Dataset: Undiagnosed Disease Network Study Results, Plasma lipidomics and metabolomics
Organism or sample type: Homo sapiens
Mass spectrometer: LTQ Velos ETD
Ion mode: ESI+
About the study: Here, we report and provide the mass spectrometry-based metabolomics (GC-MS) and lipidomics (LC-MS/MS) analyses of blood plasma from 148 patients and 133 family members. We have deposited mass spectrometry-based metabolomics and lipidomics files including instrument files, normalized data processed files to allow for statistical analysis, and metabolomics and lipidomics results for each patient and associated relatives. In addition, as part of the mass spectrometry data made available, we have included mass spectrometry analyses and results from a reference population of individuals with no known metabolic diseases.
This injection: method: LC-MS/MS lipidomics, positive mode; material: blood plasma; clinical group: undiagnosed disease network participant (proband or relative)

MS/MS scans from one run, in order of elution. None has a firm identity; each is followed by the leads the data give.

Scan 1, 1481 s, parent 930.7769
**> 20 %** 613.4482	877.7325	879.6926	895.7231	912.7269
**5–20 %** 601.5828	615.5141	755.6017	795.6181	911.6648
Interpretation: Ion formula probably C57H104NO8+. A better scan would help confirm this.

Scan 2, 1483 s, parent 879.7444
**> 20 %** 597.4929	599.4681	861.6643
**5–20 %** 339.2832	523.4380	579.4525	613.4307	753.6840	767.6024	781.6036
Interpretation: Ion formula probably C57H99O6+.

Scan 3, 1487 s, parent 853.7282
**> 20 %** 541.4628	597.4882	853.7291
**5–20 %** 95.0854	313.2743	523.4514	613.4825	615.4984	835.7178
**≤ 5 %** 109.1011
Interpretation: Ion formula probably C55H97O6+.
Peak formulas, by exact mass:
853.7291 C55H97O6+ (precursor)
835.7178 C55H95O5+ (loss of H2O)
615.4984 C39H67O5+
613.4825 C39H65O5+
597.4882 C39H65O4+
541.4628 C36H61O3+
523.4514 C36H59O2+
313.2743 C19H37O3+
109.1011 C8H13+
95.0854 C7H11+

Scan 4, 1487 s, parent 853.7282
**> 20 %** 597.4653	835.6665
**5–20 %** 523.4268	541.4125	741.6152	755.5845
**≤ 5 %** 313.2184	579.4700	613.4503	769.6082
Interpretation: Ion formula probably C55H97O6+. Much of the strong signal is not assigned to this ion.

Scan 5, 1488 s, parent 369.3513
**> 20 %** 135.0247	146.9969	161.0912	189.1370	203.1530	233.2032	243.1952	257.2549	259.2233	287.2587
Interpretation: The ion is C27H45+. A better scan would help confirm this. Much of the strong signal is not assigned to this ion.

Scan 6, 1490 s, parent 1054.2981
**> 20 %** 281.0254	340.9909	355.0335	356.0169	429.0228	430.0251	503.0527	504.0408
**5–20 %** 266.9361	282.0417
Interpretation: Likely siloxane background ion. A better scan would help confirm this.

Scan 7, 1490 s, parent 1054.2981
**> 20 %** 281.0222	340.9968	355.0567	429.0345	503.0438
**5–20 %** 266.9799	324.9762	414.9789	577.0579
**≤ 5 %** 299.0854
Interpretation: Likely siloxane background ion. A better scan would help confirm this.

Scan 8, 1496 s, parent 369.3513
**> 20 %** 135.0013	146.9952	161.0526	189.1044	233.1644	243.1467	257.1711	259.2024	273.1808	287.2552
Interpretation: The ion is C27H45+. A better scan would help confirm this. Much of the strong signal is not assigned to this ion.

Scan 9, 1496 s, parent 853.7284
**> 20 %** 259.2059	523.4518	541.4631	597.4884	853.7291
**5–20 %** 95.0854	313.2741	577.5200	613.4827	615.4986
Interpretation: Ion formula probably C55H97O6+.
Peak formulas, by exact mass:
853.7291 C55H97O6+ (precursor)
615.4986 C39H67O5+
613.4827 C39H65O5+
597.4884 C39H65O4+
577.5200 C37H69O4+
541.4631 C36H61O3+
523.4518 C36H59O2+
313.2741 C19H37O3+
259.2059 C18H27O+
95.0854 C7H11+

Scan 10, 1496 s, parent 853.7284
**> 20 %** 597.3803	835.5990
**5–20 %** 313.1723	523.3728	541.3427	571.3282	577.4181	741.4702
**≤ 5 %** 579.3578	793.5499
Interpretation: Ion formula probably C55H97O6+. Much of the strong signal is not assigned to this ion.

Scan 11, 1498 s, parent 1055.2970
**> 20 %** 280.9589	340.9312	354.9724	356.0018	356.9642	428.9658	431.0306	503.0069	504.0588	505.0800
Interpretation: Likely siloxane background ion. A better scan would help confirm this.

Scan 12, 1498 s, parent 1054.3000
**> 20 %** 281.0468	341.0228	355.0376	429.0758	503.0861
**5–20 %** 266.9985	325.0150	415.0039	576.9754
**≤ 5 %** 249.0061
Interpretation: Likely siloxane background ion. A better scan would help confirm this.

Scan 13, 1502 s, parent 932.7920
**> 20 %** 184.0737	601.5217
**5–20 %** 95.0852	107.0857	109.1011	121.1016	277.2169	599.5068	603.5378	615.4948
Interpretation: Small ions: 121.1016 C9H13+, 109.1011 C8H13+, 107.0857 C8H11+, 95.0852 C7H11+. No confident formula. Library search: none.

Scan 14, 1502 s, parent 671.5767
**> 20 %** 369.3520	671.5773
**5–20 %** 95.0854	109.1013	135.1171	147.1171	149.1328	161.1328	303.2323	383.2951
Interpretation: A weak lead: CE 20:5, C47H74O2, [M+H]+.
Peak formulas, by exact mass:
671.5773 C47H75O2+ (precursor)
383.2951 C26H39O2+
369.3520 C27H45+
303.2323 C20H31O2+
161.1328 C12H17+
149.1328 C11H17+
147.1171 C11H15+
135.1171 C10H15+
109.1013 C8H13+
95.0854 C7H11+

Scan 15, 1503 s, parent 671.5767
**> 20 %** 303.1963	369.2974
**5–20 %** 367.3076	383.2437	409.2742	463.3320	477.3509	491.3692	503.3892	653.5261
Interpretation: Ion formula probably C47H75O2+. A better scan would help confirm this. Much of the strong signal is not assigned to this ion.

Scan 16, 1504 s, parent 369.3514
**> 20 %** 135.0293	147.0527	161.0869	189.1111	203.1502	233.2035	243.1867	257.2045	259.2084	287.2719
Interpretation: The ion is C27H45+. A better scan would help confirm this. Much of the strong signal is not assigned to this ion.

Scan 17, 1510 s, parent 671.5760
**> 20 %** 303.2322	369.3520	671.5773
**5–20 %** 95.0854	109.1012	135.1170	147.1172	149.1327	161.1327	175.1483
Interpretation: A weak lead: CE 20:5, C47H74O2, [M+H]+.
Peak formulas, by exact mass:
671.5773 C47H75O2+ (precursor)
369.3520 C27H45+
303.2322 C20H31O2+
175.1483 C13H19+
161.1327 C12H17+
149.1327 C11H17+
147.1172 C11H15+
135.1170 C10H15+
109.1012 C8H13+
95.0854 C7H11+

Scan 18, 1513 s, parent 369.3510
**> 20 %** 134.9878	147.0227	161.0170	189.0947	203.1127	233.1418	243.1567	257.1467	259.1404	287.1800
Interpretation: The ion is C27H45+. A better scan would help confirm this. Much of the strong signal is not assigned to this ion.

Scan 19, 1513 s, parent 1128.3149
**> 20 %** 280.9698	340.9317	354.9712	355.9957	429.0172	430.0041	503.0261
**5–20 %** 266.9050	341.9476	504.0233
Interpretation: Likely siloxane background ion. A better scan would help confirm this.

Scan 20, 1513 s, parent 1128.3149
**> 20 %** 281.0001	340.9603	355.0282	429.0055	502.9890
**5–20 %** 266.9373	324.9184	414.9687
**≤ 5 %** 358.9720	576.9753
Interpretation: Likely siloxane background ion. A better scan would help confirm this.

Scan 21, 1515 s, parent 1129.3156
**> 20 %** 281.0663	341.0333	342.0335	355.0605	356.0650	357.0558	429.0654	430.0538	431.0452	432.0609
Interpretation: Likely siloxane background ion. A better scan would help confirm this.

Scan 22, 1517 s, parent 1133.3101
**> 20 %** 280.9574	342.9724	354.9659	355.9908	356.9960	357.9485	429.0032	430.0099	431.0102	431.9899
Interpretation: Likely siloxane background ion. A better scan would help confirm this.

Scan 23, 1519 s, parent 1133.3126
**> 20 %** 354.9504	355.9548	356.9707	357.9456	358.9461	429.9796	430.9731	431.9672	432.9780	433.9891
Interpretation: Likely siloxane background ion. A better scan would help confirm this.

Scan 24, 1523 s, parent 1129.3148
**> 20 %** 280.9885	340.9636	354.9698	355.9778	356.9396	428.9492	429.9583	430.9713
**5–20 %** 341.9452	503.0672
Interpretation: Likely siloxane background ion. A better scan would help confirm this.

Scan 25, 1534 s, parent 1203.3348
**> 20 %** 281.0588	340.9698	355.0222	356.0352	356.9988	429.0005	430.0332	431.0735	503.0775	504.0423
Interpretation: Likely siloxane background ion. A better scan would help confirm this.

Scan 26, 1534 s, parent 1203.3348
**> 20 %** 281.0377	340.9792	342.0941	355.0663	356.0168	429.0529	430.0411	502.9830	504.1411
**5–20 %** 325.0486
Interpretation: Likely siloxane background ion. A better scan would help confirm this.

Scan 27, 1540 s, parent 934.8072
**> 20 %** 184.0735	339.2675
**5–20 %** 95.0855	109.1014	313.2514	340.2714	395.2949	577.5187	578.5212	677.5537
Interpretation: Small ions: 109.1014 C8H13+, 95.0855 C7H11+. No confident formula. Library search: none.

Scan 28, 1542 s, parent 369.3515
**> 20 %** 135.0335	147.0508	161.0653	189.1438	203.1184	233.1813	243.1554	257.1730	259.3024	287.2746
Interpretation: The ion is C27H45+. A better scan would help confirm this. Much of the strong signal is not assigned to this ion.

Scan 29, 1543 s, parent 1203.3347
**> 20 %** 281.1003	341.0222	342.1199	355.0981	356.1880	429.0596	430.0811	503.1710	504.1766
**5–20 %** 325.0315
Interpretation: Likely siloxane background ion. A better scan would help confirm this.

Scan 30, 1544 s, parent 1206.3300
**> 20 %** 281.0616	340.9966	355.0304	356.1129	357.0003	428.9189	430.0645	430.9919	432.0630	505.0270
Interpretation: Likely siloxane background ion. A better scan would help confirm this.

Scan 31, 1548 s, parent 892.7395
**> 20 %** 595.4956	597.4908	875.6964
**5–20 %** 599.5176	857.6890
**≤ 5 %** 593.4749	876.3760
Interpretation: The ion is C57H98NO6+.

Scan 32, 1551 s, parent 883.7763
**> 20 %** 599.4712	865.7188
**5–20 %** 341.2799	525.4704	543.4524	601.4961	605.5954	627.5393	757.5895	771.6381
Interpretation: Ion formula probably C57H103O6+. A better scan would help confirm this.

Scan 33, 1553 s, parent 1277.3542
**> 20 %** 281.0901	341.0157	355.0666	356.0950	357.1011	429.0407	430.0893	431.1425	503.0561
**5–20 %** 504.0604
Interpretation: Likely siloxane background ion. A better scan would help confirm this.

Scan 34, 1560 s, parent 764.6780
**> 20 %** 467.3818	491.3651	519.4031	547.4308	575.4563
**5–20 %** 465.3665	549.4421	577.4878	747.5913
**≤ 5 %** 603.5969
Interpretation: Ion formula probably C47H90NO6+. A better scan would help confirm this. Much of the strong signal is not assigned to this ion.
